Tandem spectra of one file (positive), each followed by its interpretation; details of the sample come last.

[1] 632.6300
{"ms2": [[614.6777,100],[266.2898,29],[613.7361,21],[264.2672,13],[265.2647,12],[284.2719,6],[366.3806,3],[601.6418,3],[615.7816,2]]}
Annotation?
Likely inorganic or metal-containing ion. Retention time: 57.5 min.

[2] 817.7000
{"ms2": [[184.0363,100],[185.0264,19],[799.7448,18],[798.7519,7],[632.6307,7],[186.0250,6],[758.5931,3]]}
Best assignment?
Best ion formula, uncertain: C47H96N2O6P+. The selected precursor is its M+2 isotope peak. Retention time: 57.9 min.

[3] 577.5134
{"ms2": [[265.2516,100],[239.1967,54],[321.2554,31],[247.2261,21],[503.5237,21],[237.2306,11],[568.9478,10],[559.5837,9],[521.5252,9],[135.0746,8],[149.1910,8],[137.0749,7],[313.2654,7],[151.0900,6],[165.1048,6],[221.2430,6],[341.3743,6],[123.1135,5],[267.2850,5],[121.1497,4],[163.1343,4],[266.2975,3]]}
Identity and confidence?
Best ion formula, uncertain: C37H69O4+. Retention time: 58.0 min.

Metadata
Sample origin: Homo sapiens
Mass spectrometer: LTQ Orbitrap Velos
Preparation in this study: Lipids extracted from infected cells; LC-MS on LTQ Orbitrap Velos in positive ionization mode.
Sample: strain: 2B4; method: lipidomics, positive ionization, LTQ Orbitrap Velos; material: cells; treatment: icSARS-CoV infection; dose: MOI 5; time: 24 h post-infection
Data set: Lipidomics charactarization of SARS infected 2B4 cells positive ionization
